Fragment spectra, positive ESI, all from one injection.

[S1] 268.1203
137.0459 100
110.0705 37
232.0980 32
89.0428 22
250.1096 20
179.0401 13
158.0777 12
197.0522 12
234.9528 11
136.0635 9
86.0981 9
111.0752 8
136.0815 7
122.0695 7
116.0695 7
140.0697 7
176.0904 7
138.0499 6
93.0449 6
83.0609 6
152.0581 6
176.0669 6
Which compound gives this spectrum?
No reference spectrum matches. Formula: undetermined. Neutral losses: H2O to 250.1096. By mass alone: 110.0705 C5H8N3+, 93.0449 C5H5N2+, 83.0609 C4H7N2+. Retention 0.6 min.

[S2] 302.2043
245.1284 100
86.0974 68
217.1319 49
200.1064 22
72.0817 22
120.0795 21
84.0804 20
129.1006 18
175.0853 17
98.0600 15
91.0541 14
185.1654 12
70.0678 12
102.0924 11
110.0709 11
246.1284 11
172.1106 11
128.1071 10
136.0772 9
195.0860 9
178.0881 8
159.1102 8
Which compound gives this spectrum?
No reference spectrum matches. Formula: undetermined. By mass alone: 98.0600 C5H8NO+, 91.0541 C7H7+, 84.0804 C5H10N+. Retention 3.0 min.

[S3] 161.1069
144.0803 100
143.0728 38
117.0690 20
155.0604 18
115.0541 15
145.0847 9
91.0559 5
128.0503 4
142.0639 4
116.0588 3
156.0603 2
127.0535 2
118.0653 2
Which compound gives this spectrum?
[M+H]+ of C10H12N2; best candidate, uncertain: Tryptamine, NCCc1c[nH]c2ccccc12. Likely class: Indoles and derivatives. Retention 3.0 min.
Candidates for C10H12N2 [M+H]+, with the chance of each: Tryptamine, NCCc1c[nH]c2ccccc12 (67%) | none of these (33%)
Peaks: 115.0541 = C9H7+ (CH6N2 lost) | 117.0690 = C9H9+ (CH4N2 lost) | 143.0728 = C10H9N+• | 144.0803 = C10H10N+ (NH3 lost)

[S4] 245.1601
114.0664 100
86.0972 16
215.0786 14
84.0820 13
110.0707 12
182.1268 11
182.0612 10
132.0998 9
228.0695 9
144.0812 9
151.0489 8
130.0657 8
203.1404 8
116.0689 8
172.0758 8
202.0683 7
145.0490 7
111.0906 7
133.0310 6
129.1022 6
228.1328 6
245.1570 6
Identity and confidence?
Ion C10H21N4O3+, likely [M+H]+ of C10H20N4O3; structure open. Likely class: Carboxylic acids and derivatives. Retention 3.0 min.
Candidates for C10H20N4O3 [M+H]+, with the chance of each: CCC(C)C(NC(=O)CN(C)C(=N)N)C(=O)O (8%) | CC(C)CC(NC(=O)CN(C)C(=N)N)C(=O)O (7%) | none of these (85%)
Peaks: 86.0972 = C5H12N+ (C5H9N3O3 lost) | 110.0707 = C5H8N3+ (C5H13NO3 lost) | 111.0906 = C6H11N2+ (C4H10N2O3 lost) | 114.0664 = C4H8N3O+ (C6H13NO2 lost) | 129.1022 = C6H13N2O+ (C4H8N2O2 lost) | 130.0657 = C9H8N+ (CH13N3O3 lost) | 228.1328 = C10H18N3O3+ (NH3 lost)

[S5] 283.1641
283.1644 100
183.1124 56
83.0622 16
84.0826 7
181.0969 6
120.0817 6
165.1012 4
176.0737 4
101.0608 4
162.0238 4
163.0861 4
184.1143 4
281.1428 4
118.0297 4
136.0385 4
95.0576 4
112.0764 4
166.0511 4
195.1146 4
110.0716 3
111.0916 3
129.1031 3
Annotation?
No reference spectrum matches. Tentative formulas, best first: C14H23N2O4+, score 0.12. By mass alone: 112.0764 C6H10NO+, 111.0916 C6H11N2+. Retention 3.1 min.

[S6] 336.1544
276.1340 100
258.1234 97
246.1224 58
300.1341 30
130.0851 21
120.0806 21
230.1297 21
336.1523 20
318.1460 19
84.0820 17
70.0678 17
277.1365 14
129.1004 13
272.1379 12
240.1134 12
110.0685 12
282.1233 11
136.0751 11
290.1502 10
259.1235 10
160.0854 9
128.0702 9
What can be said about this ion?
Ion C16H22N3O5+, likely [M+H]+ of C16H21N3O5; structure open. Retention 3.1 min.
Peaks: 120.0806 = C8H10N+ | 128.0702 = C6H10NO2+ | 130.0851 = C6H12NO2+ | 136.0751 = C8H10NO+ | 240.1134 = C14H14N3O+ (C2H8O4 lost) | 246.1224 = C13H16N3O2+ (C3H6O3 lost) | 258.1234 = C14H16N3O2+ (C2H6O3 lost) | 272.1379 = C15H18N3O2+ (CH2O2 + H2O lost) | 276.1340 = C14H18N3O3+ (C2H4O2 lost) | 282.1233 = C16H16N3O2+ (3 H2O lost) | 290.1502 = C15H20N3O3+ (CH2O2 lost) | 300.1341 = C16H18N3O3+ (2 H2O lost) | 318.1460 = C16H20N3O4+ (H2O lost)

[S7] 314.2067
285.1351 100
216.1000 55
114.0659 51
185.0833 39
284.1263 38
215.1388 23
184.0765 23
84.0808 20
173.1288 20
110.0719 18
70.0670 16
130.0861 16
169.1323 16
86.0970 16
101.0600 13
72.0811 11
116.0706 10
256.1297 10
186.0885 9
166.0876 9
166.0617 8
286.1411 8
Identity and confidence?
Tentative composition C15H28N3O4+. Another ion of the same compound would help confirm this. Retention 3.1 min.

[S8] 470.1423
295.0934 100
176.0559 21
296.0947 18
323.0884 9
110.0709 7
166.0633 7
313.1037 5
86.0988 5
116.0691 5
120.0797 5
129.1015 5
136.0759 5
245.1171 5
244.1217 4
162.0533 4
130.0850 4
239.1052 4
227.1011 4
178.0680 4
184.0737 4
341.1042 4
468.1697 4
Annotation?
Tentative composition C20H20N7O7+. Likely class: Carboxylic acids and derivatives. Retention 3.2 min.
Candidates for C20H19N7O7 [M+H]+, with the chance of each: N=c1nc(O)c2nc(CN(C=O)c3ccc(C(=O)NC(CCC(=O)O)C(=O)O)cc3)cnc2[nH]1 (30%) | none of these (70%)
Peaks: 110.0709 = C5H8N3+ | 120.0797 = C8H10N+ | 129.1015 = C6H13N2O+ | 136.0759 = C8H10NO+ | 245.1171 = C15H17O3+

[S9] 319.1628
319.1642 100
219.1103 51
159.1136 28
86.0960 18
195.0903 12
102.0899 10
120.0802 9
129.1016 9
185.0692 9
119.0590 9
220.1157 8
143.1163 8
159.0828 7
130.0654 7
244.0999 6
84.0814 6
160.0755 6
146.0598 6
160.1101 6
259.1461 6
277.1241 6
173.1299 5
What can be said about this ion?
Ion C15H24N2NaO4+, likely [M+Na]+ of C15H24N2O4; structure open. Retention 3.3 min.
Peaks: 84.0814 = C5H10N+ | 86.0960 = C5H12N+ | 120.0802 = C8H10N+ (C7H14NNaO4 lost) | 129.1016 = C6H13N2O+ (C9H11NaO3 lost) | 130.0654 = C9H8N+ (C6H16NNaO4 lost) | 146.0598 = C9H8NO+ (C6H16NNaO3 lost) | 160.0755 = C10H10NO+ (C5H14NNaO3 lost) | 160.1101 = C9H15NNa+ (C6H9NO4 lost) | 185.0692 = C9H10N2NaO+ (C6H14O3 lost) | 195.0903 = C13H11N2+ (C2H13NaO4 lost) | 219.1103 = C10H16N2NaO2+ (C5H8O2 lost) | 319.1642 = precursor

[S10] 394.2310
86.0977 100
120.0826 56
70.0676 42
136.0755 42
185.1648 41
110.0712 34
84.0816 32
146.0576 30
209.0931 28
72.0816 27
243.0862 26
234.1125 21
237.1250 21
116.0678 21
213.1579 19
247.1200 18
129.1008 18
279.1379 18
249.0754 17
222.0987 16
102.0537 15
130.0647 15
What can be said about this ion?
Tentative composition C20H32N3O5+. This scan alone may not settle the call. Retention 3.4 min.

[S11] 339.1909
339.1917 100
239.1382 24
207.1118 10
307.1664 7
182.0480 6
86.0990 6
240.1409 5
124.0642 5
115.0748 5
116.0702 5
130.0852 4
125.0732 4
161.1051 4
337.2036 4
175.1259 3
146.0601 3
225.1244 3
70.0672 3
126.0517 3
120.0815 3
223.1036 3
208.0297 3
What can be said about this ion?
Tentative composition C17H27N2O5+. Retention 3.7 min.
Peaks: 115.0748 = C6H11O2+ | 116.0702 = C5H10NO2+ | 120.0815 = C8H10N+ | 130.0852 = C6H12NO2+ | 146.0601 = C9H8NO+ (C8H19NO4 lost) | 182.0480 = C11H6N2O+• | 207.1118 = C11H15N2O2+ (C6H12O3 lost) | 239.1382 = C12H19N2O3+ (C5H8O2 lost) | 307.1664 = C16H23N2O4+ (CH4O lost) | 339.1917 = precursor

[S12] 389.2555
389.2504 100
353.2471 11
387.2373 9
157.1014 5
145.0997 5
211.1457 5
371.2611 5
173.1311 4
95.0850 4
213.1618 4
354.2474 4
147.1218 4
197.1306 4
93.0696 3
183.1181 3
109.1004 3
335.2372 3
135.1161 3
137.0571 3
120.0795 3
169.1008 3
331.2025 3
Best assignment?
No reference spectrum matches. Formula: undetermined. By mass alone: 169.1008 C13H13+, 157.1014 C12H13+, 135.1161 C10H15+, 109.1004 C8H13+, 95.0850 C7H11+, 93.0696 C7H9+. Retention 4.7 min.

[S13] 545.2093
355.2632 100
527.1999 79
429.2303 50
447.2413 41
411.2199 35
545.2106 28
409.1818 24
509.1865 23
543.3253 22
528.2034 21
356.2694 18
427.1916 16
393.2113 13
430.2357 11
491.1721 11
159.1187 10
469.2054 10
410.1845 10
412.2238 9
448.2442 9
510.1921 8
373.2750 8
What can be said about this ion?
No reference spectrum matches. Tentative formulas, best first: C23H37N4O7S2+, score 0.10. Neutral losses: H2O to 527.1999, 2 H2O to 509.1865. Retention 5.0 min.

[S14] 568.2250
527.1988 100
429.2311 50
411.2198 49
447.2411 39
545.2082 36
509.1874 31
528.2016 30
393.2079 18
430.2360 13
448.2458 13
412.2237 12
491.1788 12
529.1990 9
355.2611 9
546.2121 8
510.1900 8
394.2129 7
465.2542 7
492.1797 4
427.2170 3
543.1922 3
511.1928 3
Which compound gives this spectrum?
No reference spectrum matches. Tentative formulas, best first: C31H33F3N3O2S+, score 0.36. Retention 5.1 min.

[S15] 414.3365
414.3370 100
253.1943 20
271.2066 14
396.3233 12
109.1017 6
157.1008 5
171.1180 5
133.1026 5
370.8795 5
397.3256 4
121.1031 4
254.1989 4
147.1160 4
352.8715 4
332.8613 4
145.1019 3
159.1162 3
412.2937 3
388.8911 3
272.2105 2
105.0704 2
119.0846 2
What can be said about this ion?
Ion C27H44NO2+, likely [M+H]+ of C27H43NO2; structure open. This scan alone may not settle the call. Retention 5.4 min.
Candidates for C27H43NO2 [M+H]+, with the chance of each: Solasodine, CC1CCC2(NC1)OC1CC3C4CC=C5CC(O)CCC5(C)C4CCC3(C)C1C2C (20%) | CC1CCC2(NC1)OC1CC3C4C=CC5CC(O)CCC5(C)C4CCC3(C)C1C2C (11%) | Rubijervine, CC1CCC2C(C)C3C(CC4C5CC=C6CC(O)CCC6(C)C5CC(O)C43C)N2C1 (4%) | CC1CCC2(NC1)OC1CC3C4CC=C5CC(O)CCC5(C)C4CCC3C1(C)C2C (4%) | CC1CCNC2(C1)OC1CC3C4CC=C5CC(O)CCC5(C)C4CCC3(C)C1C2C (4%) | none of these (57%)
Peaks: 105.0704 = C8H9+ | 109.1017 = C8H13+ | 119.0846 = C9H11+ | 145.1019 = C11H13+ | 147.1160 = C11H15+ | 157.1008 = C12H13+ | 159.1162 = C12H15+ | 253.1943 = C19H25+ (C8H19NO2 lost) | 271.2066 = C19H27O+ (C8H17NO lost) | 396.3233 = C27H42NO+ (H2O lost) | 414.3370 = precursor

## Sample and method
Sample origin: Mus musculus
MS platform: maXis
Preparation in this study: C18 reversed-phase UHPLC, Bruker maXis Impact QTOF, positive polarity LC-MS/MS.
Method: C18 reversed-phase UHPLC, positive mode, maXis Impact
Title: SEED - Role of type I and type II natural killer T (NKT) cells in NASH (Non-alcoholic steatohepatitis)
